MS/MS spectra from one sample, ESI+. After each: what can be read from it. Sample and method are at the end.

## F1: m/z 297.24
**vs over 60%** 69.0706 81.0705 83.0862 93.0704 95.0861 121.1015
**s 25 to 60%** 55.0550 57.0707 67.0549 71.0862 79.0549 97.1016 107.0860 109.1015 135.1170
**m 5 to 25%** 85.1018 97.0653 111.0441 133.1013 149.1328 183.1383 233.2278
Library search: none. No confident formula. By mass alone: 97.1016 C7H13+, 97.0653 C6H9O+, 95.0861 C7H11+, 93.0704 C7H9+, 85.1018 C6H13+, 83.0862 C6H11+, 81.0705 C6H9+, 79.0549 C6H7+, 71.0862 C5H11+, 69.0706 C5H9+, 67.0549 C5H7+, 57.0707 C4H9+, 55.0550 C4H7+. Retention 6.6 min.

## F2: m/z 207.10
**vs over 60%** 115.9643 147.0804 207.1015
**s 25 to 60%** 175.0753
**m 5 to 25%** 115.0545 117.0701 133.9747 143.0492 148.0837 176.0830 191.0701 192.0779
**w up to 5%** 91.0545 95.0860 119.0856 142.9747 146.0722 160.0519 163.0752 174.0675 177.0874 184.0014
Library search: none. No confident formula. By mass alone: 117.0701 C9H9+, 115.0545 C9H7+. Retention 6.6 min.

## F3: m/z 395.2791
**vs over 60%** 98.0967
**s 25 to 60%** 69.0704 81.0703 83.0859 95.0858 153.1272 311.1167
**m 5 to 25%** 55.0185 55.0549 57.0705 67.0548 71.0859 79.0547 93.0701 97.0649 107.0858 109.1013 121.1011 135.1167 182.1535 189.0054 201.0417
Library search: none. No confident formula. By mass alone: 135.1167 C10H15+, 121.1011 C9H13+, 109.1013 C8H13+, 107.0858 C8H11+, 98.0967 C6H12N+, 95.0858 C7H11+, 93.0701 C7H9+, 83.0859 C6H11+, 81.0703 C6H9+, 79.0547 C6H7+, 71.0859 C5H11+, 69.0704 C5H9+, 67.0548 C5H7+, 57.0705 C4H9+, 55.0549 C4H7+, 55.0185 C3H3O+. Retention 6.5 min.

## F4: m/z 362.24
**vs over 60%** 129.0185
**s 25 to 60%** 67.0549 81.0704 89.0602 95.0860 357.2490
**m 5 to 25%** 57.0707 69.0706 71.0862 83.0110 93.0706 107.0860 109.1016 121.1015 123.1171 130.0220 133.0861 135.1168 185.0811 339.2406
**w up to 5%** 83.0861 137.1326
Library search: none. No confident formula. By mass alone: 135.1168 C10H15+, 123.1171 C9H15+, 121.1015 C9H13+, 109.1016 C8H13+, 107.0860 C8H11+, 95.0860 C7H11+, 93.0706 C7H9+, 89.0602 C4H9O2+, 81.0704 C6H9+, 71.0862 C5H11+, 69.0706 C5H9+, 67.0549 C5H7+, 57.0707 C4H9+. Possible markers: 89.0602 (polyethylene glycol unit). Retention 6.6 min.

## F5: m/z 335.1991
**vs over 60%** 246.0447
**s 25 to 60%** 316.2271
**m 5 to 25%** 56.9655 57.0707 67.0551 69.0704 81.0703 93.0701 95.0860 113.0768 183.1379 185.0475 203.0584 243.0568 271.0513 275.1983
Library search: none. No confident formula. By mass alone: 95.0860 C7H11+, 93.0701 C7H9+, 81.0703 C6H9+, 69.0704 C5H9+, 67.0551 C5H7+, 57.0707 C4H9+. Retention 6.3 min.

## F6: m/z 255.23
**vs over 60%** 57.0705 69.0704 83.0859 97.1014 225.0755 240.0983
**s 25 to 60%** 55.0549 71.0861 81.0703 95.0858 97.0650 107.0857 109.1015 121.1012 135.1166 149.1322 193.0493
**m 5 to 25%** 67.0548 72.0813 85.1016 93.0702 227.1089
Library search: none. No confident formula. By mass alone: 55.0549 C4H7+. Retention 6.5 min.

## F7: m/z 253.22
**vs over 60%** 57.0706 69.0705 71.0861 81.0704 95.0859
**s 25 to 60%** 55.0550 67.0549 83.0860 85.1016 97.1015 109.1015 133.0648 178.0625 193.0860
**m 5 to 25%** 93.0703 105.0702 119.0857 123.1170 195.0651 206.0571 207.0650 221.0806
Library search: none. No confident formula. Retention 6.7 min.

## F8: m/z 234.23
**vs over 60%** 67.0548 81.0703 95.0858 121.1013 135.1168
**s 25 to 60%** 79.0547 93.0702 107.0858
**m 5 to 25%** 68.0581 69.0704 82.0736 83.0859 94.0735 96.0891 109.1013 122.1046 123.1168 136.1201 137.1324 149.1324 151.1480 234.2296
Ion formula C17H29+; adduct and structure open. What was isolated is the M+1 isotope of that ion. Estimated probability 0.98. Retention 6.4 min.

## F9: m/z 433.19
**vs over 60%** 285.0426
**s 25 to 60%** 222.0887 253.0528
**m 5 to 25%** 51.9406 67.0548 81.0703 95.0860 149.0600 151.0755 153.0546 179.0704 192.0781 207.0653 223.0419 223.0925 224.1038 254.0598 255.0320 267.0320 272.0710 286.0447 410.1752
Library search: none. No confident formula. By mass alone: 95.0860 C7H11+, 81.0703 C6H9+, 67.0548 C5H7+. Retention 6.5 min.

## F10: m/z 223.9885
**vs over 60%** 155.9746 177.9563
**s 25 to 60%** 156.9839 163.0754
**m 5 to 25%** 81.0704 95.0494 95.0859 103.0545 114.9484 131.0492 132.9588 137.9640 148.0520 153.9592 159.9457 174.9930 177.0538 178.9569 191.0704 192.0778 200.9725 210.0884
Reads as inorganic or metal-containing ion. Estimated probability 0.80. Retention 6.7 min.

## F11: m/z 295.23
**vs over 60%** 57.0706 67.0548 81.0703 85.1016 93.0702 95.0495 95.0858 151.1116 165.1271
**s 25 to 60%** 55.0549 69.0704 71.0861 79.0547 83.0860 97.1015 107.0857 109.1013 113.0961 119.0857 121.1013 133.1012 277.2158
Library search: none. No confident formula. By mass alone: 95.0858 C7H11+, 95.0495 C6H7O+, 93.0702 C7H9+, 85.1016 C6H13+, 83.0860 C6H11+, 81.0703 C6H9+, 79.0547 C6H7+, 71.0861 C5H11+, 69.0704 C5H9+, 67.0548 C5H7+, 57.0706 C4H9+, 55.0549 C4H7+. Retention 6.6 min.

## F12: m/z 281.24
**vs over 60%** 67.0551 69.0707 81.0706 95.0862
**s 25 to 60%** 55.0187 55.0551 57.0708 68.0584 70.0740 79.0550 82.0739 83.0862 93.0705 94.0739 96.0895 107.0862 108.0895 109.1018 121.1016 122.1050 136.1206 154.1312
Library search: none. No confident formula. By mass alone: 81.0706 C6H9+, 79.0550 C6H7+, 69.0707 C5H9+, 67.0551 C5H7+, 57.0708 C4H9+, 55.0551 C4H7+, 55.0187 C3H3O+. Retention 6.3 min.

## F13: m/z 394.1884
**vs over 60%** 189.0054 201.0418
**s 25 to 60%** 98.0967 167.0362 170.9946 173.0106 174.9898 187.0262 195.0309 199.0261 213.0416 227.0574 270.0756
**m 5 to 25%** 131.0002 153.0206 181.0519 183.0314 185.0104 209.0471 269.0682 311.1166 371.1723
Reads as metal adduct ion. Estimated probability 0.60. Retention 6.3 min.

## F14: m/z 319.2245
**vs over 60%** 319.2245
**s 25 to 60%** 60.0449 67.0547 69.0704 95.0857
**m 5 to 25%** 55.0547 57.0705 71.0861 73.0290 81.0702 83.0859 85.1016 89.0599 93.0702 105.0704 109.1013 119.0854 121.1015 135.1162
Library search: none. No confident formula. By mass alone: 135.1162 C10H15+, 121.1015 C9H13+, 119.0854 C9H11+, 109.1013 C8H13+, 105.0704 C8H9+, 95.0857 C7H11+, 93.0702 C7H9+, 89.0599 C4H9O2+, 85.1016 C6H13+, 83.0859 C6H11+, 81.0702 C6H9+, 73.0290 C3H5O2+, 71.0861 C5H11+, 69.0704 C5H9+, 67.0547 C5H7+, 60.0449 C2H6NO+, 57.0705 C4H9+, 55.0547 C4H7+. Possible markers: 89.0599 (polyethylene glycol unit). Retention 6.6 min.

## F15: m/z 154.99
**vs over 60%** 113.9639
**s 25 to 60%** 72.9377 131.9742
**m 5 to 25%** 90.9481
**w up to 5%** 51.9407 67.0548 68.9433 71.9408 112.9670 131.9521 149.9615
Reads as inorganic or metal-containing ion. Estimated probability 0.80. Retention 6.7 min.

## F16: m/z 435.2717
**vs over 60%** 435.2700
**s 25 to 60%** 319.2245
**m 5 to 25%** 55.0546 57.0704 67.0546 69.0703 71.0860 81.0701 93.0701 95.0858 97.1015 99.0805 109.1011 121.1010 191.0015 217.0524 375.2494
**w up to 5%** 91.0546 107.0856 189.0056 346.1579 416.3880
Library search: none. No confident formula. By mass alone: 121.1010 C9H13+, 109.1011 C8H13+, 107.0856 C8H11+, 97.1015 C7H13+, 95.0858 C7H11+, 93.0701 C7H9+, 91.0546 C7H7+, 81.0701 C6H9+, 71.0860 C5H11+, 69.0703 C5H9+, 67.0546 C5H7+, 57.0704 C4H9+, 55.0546 C4H7+. Retention 6.5 min.

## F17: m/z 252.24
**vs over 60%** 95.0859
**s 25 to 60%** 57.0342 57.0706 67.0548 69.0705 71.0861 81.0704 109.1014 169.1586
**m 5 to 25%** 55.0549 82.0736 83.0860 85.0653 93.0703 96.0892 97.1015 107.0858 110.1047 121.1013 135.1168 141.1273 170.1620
Likely formula C17H30O ([M+H]+, ion C17H31O+). What was isolated is the M+1 isotope of that ion. Estimated probability 0.74. Retention 6.3 min.

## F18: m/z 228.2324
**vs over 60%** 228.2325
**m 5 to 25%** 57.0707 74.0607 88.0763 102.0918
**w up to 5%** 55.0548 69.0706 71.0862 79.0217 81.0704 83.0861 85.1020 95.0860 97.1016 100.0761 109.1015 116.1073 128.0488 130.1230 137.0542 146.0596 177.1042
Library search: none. No confident formula. By mass alone: 130.1230 C7H16NO+, 116.1073 C6H14NO+, 102.0918 C5H12NO+, 97.1016 C7H13+, 88.0763 C4H10NO+, 85.1020 C6H13+, 83.0861 C6H11+, 74.0607 C3H8NO+, 71.0862 C5H11+, 69.0706 C5H9+, 57.0707 C4H9+, 55.0548 C4H7+. Retention 6.3 min.

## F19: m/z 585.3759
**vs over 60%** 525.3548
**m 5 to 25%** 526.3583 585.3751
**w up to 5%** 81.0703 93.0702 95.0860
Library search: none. No confident formula. Retention 6.4 min.

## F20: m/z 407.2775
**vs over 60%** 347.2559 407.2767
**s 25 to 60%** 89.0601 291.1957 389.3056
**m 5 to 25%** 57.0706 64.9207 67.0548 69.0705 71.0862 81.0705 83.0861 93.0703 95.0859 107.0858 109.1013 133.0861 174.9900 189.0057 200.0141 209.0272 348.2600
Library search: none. No confident formula. By mass alone: 109.1013 C8H13+, 107.0858 C8H11+, 95.0859 C7H11+, 93.0703 C7H9+, 89.0601 C4H9O2+, 83.0861 C6H11+, 81.0705 C6H9+, 71.0862 C5H11+, 69.0705 C5H9+, 67.0548 C5H7+, 57.0706 C4H9+. Possible markers: 89.0601 (polyethylene glycol unit). Retention 6.7 min.

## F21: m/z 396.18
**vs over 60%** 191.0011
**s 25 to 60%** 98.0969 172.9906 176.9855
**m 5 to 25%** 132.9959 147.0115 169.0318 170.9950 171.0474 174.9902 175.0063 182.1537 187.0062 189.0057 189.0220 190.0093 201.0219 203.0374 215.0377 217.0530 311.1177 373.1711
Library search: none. No confident formula. By mass alone: 98.0969 C6H12N+. Retention 6.3 min.

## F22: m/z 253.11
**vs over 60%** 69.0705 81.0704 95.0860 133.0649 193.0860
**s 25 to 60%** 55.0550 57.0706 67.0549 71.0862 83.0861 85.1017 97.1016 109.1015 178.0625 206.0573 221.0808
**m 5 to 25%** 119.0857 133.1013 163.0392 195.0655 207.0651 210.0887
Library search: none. No confident formula. By mass alone: 133.1013 C10H13+, 119.0857 C9H11+, 109.1015 C8H13+, 97.1016 C7H13+, 95.0860 C7H11+, 85.1017 C6H13+, 83.0861 C6H11+, 81.0704 C6H9+, 71.0862 C5H11+, 69.0705 C5H9+, 67.0549 C5H7+, 57.0706 C4H9+, 55.0550 C4H7+. Retention 6.7 min.

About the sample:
Source: Euphorbiaceae
Mass spectrometer: Q-Exactive Plus
Preparation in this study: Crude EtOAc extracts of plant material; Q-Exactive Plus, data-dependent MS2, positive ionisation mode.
Extract: ethyl acetate
Setting: New Caledonia
Material: plant crude extract
Method: Q-Exactive Plus, ddMS2, positive mode
Study: New Caledonian Euphorbiaceae part1
Tags: euphorbiaceae, new-caledonia
